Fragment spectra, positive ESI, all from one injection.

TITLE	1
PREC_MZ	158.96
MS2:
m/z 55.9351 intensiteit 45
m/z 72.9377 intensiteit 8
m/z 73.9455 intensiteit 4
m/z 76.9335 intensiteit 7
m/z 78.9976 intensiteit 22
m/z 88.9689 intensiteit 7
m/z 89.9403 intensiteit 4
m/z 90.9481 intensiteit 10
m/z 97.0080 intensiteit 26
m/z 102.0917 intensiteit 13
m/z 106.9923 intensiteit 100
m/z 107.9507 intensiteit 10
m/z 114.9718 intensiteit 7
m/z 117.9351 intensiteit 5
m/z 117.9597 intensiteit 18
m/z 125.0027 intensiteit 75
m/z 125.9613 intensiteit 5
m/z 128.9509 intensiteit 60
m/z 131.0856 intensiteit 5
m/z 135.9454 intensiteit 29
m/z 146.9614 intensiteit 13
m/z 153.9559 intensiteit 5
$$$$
Likely calcium adduct ion: CaC4H2NO2Na+. Observed at 4.0 min.

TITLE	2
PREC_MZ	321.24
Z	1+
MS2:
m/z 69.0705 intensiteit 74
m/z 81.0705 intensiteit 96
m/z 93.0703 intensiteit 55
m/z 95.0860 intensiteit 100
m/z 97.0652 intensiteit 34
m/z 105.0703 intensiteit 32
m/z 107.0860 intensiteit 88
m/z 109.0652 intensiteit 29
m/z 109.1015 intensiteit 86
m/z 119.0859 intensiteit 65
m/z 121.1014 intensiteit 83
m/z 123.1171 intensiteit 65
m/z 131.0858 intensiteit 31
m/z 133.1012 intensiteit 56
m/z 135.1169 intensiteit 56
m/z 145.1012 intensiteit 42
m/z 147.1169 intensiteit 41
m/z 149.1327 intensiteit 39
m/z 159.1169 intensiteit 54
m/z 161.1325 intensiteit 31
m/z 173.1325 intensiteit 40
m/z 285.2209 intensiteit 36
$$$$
Small ions: 123.1171 C9H15+, 119.0859 C9H11+, 109.1015 C8H13+, 109.0652 C7H9O+, 107.0860 C8H11+, 105.0703 C8H9+, 97.0652 C6H9O+, 95.0860 C7H11+, 93.0703 C7H9+, 81.0705 C6H9+, 69.0705 C5H9+. Observed at 4.0 min.

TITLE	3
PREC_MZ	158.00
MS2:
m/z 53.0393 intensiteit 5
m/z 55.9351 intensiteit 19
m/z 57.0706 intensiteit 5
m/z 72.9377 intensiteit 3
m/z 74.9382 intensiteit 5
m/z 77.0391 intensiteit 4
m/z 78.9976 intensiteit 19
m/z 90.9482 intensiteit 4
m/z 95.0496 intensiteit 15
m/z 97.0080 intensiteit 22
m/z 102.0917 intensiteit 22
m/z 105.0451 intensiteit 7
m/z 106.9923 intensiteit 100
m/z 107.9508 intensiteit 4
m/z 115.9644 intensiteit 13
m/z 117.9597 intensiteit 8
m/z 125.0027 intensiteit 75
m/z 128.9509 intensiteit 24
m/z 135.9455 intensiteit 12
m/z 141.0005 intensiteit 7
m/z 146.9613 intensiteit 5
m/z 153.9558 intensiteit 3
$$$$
Likely inorganic or metal-containing ion. Observed at 3.9 min.

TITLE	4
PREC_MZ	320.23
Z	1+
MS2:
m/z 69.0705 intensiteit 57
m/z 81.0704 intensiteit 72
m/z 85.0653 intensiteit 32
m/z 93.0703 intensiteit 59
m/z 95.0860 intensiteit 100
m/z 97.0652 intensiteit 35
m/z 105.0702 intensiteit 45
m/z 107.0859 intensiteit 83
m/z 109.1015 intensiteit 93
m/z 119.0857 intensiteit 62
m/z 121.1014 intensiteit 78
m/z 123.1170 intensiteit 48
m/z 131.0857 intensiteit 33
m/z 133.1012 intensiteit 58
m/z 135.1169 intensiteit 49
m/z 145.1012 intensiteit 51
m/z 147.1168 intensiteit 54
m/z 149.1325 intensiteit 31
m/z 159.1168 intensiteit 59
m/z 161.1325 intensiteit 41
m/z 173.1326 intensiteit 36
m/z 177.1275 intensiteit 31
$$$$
Best ion formula, uncertain: C20H31O3+. The selected precursor is its M+1 isotope peak. Observed at 4.0 min.

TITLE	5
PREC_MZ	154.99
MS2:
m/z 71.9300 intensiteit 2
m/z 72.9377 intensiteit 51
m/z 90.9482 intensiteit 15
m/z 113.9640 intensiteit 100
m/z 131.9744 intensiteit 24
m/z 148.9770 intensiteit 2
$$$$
Likely inorganic or metal-containing ion. Observed at 4.0 min.

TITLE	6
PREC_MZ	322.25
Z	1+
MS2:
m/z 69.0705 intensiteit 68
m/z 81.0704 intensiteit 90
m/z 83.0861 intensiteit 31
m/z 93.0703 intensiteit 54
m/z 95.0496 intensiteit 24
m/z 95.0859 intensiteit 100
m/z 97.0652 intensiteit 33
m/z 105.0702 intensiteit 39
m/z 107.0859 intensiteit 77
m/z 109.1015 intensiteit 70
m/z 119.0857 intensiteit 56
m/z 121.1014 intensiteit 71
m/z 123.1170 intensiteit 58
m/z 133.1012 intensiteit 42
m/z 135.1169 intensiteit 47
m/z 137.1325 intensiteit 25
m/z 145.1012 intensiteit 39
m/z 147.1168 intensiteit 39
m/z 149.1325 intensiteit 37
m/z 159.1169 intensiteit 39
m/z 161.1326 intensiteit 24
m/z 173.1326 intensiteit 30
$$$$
Small ions: 173.1326 C13H17+, 161.1326 C12H17+, 159.1169 C12H15+, 149.1325 C11H17+, 147.1168 C11H15+, 145.1012 C11H13+, 137.1325 C10H17+, 133.1012 C10H13+, 123.1170 C9H15+, 119.0857 C9H11+, 109.1015 C8H13+, 107.0859 C8H11+, 105.0702 C8H9+, 97.0652 C6H9O+, 95.0859 C7H11+, 95.0496 C6H7O+, 93.0703 C7H9+, 83.0861 C6H11+, 81.0704 C6H9+, 69.0705 C5H9+. Observed at 4.0 min.

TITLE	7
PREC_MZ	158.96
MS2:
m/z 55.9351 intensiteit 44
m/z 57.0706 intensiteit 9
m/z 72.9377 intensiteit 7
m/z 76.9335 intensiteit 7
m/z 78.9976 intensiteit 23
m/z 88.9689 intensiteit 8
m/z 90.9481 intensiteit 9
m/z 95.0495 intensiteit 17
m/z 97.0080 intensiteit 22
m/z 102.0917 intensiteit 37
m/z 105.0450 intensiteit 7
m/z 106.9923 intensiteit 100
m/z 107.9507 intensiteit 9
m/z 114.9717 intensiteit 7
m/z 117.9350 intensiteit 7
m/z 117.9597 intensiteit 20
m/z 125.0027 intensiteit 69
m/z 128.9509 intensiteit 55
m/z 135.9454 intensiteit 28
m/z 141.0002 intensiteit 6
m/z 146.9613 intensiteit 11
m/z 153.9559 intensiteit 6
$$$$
Likely calcium adduct ion: CaC4H2NO2Na+. Observed at 3.9 min.

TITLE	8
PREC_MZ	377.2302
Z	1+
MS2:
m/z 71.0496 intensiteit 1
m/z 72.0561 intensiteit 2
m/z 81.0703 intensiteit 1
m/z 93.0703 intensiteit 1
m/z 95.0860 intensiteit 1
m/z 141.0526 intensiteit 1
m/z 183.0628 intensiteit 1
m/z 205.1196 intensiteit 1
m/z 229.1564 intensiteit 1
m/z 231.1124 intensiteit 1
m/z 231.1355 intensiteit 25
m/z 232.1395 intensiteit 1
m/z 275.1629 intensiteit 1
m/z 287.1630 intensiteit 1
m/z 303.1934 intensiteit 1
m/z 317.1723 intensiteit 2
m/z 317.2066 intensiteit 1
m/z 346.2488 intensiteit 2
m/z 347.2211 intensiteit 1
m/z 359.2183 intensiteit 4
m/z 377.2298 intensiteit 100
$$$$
Small ions: 72.0561 C2H6N3+. Observed at 3.9 min.

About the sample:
Sample origin: Euphorbiaceae
MS platform: Q-Exactive Plus
Study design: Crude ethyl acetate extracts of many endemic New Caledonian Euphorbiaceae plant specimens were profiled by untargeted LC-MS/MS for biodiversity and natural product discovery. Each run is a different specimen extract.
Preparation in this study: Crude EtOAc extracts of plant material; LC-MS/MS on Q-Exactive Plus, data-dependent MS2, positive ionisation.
Sample metadata: setting: New Caledonia; extract: ethyl acetate; method: Q-Exactive Plus, ddMS2, positive mode; material: plant crude extract
Title: New Caledonian Euphorbiaceae part2
